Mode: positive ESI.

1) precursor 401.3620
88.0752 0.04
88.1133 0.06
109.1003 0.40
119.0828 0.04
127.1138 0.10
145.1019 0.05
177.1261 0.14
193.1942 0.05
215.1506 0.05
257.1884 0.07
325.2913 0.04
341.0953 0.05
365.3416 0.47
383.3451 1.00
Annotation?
Tentative composition C24H49O4+. Another ion of the same compound would help confirm this. Elutes at 3.6 min.

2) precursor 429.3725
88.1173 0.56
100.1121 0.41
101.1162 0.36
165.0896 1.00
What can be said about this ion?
Tentative composition C29H49O2+. A better scan would help confirm this. Elutes at 3.6 min.

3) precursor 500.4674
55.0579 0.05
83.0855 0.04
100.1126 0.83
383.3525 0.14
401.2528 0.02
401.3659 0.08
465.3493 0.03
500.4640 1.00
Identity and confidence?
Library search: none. Tentative formulas, best first: C30H62NO4+ (70% of fragment height). Under C30H62NO4+: assigned ions: 383.3525 C24H47O3+, 100.1126 C6H14N+, 83.0855 C6H11+. Elutes at 3.6 min.

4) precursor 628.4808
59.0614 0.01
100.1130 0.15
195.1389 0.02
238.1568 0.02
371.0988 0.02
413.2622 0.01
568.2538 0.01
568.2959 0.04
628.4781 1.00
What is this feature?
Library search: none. No confident formula. Low-mass fragments fit 100.1130 C6H14N+, 59.0614 C2H7N2+. Elutes at 3.7 min.

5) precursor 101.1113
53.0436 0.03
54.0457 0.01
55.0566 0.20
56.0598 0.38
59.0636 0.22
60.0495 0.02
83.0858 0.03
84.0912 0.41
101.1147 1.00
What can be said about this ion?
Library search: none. No confident formula. Losses from the precursor: C3H6 to 59.0636. Elutes at 3.5 min.

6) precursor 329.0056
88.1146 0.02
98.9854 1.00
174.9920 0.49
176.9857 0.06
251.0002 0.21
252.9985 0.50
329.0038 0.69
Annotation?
Tentative composition C9H19Cl3O4P+. What was isolated is the M+2 isotope of that ion. Elutes at 3.6 min.

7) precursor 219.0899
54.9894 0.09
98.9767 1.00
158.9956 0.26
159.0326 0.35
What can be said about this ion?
Reads as metal adduct ion. Elutes at 3.5 min.

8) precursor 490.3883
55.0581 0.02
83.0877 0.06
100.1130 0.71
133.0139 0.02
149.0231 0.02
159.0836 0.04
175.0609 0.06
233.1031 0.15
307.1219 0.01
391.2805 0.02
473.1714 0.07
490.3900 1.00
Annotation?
Tentative composition C30H52NO4+. Elutes at 3.4 min.
Peak formulas, by exact mass: 100.1130: C6H14N+; 490.3900: precursor

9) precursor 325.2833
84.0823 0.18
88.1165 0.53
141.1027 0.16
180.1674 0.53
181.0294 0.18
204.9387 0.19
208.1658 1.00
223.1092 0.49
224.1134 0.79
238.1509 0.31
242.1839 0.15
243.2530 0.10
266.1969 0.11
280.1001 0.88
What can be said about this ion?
Tentative composition C19H37N2O2+. A better scan would help confirm this. Elutes at 3.6 min.

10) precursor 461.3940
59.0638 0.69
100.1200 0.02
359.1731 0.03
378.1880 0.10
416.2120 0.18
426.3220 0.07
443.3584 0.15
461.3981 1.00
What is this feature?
Tentative composition C25H53N2O5+. Another ion of the same compound would help confirm this. Elutes at 3.4 min.

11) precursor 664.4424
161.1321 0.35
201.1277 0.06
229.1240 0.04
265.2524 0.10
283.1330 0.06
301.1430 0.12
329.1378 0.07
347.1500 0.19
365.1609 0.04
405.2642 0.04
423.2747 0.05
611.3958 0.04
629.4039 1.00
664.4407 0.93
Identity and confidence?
Tentative composition C37H62NO9+. Elutes at 3.6 min.
Peak formulas, by exact mass: 161.1321: C12H17+; 201.1277: C14H17O+; 265.2524: C18H33O+; 283.1330: C18H19O3+; 301.1430: C18H21O4+; 329.1378: C19H21O5+; 347.1500: C19H23O6+; 365.1609: C19H25O7+; 405.2642: C24H37O5+; 423.2747: C24H39O6+; 611.3958: C37H55O7+ (loss of 2 H2O + NH3); 629.4039: C37H57O8+ (loss of H2O + NH3); 664.4407: precursor

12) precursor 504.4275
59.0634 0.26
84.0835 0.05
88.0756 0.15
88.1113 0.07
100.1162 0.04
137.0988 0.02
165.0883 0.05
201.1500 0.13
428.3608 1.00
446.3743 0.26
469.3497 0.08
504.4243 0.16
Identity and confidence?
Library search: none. No confident formula. Low-mass fragments fit 88.1113 C5H14N+, 88.0756 C4H10NO+. Elutes at 3.6 min.

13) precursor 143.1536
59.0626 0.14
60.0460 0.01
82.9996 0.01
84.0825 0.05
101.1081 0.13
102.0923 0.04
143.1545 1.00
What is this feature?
Likely formula C8H18N2 ([M+H]+, ion C8H19N2+). Elutes at 3.6 min.

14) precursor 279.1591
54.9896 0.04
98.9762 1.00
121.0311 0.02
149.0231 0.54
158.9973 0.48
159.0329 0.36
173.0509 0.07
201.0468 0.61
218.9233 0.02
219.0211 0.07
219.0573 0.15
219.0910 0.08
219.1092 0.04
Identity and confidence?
Reads as calcium adduct ion (CaC10H27N2O4+). Elutes at 3.7 min.

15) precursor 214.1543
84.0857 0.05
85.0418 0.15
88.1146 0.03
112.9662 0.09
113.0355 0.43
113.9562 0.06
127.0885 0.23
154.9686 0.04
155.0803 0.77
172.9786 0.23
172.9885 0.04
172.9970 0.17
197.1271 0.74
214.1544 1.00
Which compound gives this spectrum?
Tentative composition C10H20N3O2+. A better scan would help confirm this. Elutes at 3.6 min.

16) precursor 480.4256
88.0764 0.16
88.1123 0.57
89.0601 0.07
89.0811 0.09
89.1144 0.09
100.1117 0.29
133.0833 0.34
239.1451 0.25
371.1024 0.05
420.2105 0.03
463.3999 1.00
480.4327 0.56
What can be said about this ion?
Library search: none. No confident formula. Losses from the precursor: NH3 to 463.3999. Low-mass fragments fit 100.1117 C6H14N+, 89.0601 C4H9O2+, 88.1123 C5H14N+, 88.0764 C4H10NO+. Elutes at 3.6 min.

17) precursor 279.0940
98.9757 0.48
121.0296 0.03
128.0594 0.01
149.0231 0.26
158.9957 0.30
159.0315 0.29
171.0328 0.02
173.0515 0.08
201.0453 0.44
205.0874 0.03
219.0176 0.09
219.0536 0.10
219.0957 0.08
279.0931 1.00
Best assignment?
Composition C18H16OP+; not identified further. Elutes at 3.5 min.

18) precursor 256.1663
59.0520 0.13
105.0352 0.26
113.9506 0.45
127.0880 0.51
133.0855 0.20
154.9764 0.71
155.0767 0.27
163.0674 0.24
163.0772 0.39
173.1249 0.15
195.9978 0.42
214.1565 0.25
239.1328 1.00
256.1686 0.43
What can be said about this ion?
Tentative composition C12H22N3O3+. A better scan would help confirm this. Some main peaks are unassigned, so the spectrum may be mixed. Elutes at 3.5 min.

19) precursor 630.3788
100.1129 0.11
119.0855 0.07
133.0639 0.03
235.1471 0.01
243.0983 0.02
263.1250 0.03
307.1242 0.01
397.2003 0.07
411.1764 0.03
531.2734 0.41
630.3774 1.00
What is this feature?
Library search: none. No confident formula. Low-mass fragments fit 119.0855 C9H11+, 100.1129 C6H14N+. Elutes at 3.5 min.

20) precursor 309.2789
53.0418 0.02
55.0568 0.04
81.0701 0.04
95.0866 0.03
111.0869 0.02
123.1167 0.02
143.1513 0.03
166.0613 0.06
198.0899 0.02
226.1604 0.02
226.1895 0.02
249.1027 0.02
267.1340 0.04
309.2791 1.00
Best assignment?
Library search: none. No confident formula. Low-mass fragments fit 123.1167 C9H15+, 95.0866 C7H11+, 81.0701 C6H9+. Elutes at 3.7 min.

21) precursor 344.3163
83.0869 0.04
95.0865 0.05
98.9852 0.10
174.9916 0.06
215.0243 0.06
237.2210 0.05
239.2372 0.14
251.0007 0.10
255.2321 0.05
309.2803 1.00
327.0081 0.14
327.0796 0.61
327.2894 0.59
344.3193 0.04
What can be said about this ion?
Tentative composition C20H42NO3+. Elutes at 3.7 min.
Ranked candidates for C20H38O3 [M+NH4]+: 7% 5-oxoicosanoic acid, CCCCCCCCCCCCCCCC(=O)CCCC(=O)O; 4% 17-oxoicosanoic acid, CCCC(=O)CCCCCCCCCCCCCCCC(=O)O; 89% none of these
Peak formulas, by exact mass: 95.0865: C7H11+; 239.2372: C16H31O+; 255.2321: C16H31O2+ (loss of C4H11NO); 309.2803: C20H37O2+ (loss of H2O + NH3); 327.2894: C20H39O3+ (loss of NH3); 344.3193: precursor

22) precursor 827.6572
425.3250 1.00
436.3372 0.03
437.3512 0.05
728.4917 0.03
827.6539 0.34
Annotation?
Tentative composition C46H92NaO10+. Another ion of the same compound would help confirm this. Elutes at 3.5 min.

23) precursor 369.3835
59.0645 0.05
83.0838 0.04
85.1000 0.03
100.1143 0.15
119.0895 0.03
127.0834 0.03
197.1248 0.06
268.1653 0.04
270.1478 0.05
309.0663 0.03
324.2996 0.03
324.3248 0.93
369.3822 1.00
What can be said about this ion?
Likely formula C23H48N2O ([M+H]+, ion C23H49N2O+). A better scan would help confirm this. Elutes at 3.6 min.
Ranked candidates for C23H48N2O [M+H]+: 41% Stearamidopropyl dimethylamine, CCCCCCCCCCCCCCCCCC(=O)NCCCN(C)C; 6% N-[4-(dimethylamino)butyl]heptadecanamide, CCCCCCCCCCCCCCCCC(=O)NCCCCN(C)C; 5% N-[3-(dimethylamino)propyl]-16-methylheptadecanamide, CC(C)CCCCCCCCCCCCCCC(=O)NCCCN(C)C; 48% none of these
Peak formulas, by exact mass: 324.3248: C21H42NO+ (loss of C2H7N); 369.3822: precursor

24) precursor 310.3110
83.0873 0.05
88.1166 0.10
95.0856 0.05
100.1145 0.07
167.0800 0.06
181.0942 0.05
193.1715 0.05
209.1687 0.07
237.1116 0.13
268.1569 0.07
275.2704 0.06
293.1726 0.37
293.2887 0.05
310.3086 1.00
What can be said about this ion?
Tentative composition C20H40NO+. A better scan would help confirm this. Elutes at 3.6 min.

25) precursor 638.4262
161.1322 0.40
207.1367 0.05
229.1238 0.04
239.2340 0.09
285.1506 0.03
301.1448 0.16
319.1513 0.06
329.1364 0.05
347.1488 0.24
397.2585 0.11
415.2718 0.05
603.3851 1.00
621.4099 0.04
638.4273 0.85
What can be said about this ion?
Likely formula C35H56O9 ([M+NH4]+, ion C35H60NO9+). Elutes at 3.6 min.

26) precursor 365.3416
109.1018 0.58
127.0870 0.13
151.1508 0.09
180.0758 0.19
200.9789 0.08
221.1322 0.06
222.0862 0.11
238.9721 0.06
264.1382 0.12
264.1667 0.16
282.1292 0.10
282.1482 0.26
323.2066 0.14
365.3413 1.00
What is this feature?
Tentative composition C24H45O2+. A better scan would help confirm this. Elutes at 3.6 min.

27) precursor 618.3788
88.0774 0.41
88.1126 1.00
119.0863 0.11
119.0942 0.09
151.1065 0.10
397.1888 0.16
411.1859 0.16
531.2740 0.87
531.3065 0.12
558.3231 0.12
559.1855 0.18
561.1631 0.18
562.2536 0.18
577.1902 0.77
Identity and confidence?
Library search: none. No confident formula. Low-mass fragments fit 119.0863 C9H11+, 88.1126 C5H14N+. Elutes at 3.5 min.

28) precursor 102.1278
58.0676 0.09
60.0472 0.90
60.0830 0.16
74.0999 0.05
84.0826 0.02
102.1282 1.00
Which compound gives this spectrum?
Tentative composition C6H16N+. Elutes at 3.5 min.

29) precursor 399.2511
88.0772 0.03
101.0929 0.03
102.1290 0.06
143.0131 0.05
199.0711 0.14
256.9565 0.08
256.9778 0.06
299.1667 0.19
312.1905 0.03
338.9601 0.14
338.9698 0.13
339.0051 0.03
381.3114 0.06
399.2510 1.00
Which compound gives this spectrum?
Likely formula C18H39O7P ([M+H]+, ion C18H40O7P+). Elutes at 3.6 min.

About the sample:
Species: Homo sapiens
This injection: clinical group: scleroderma, low risk of PAH; method: reversed-phase LC-MS, positive mode, QTOF; treatment: peak exercise; material: plasma
Data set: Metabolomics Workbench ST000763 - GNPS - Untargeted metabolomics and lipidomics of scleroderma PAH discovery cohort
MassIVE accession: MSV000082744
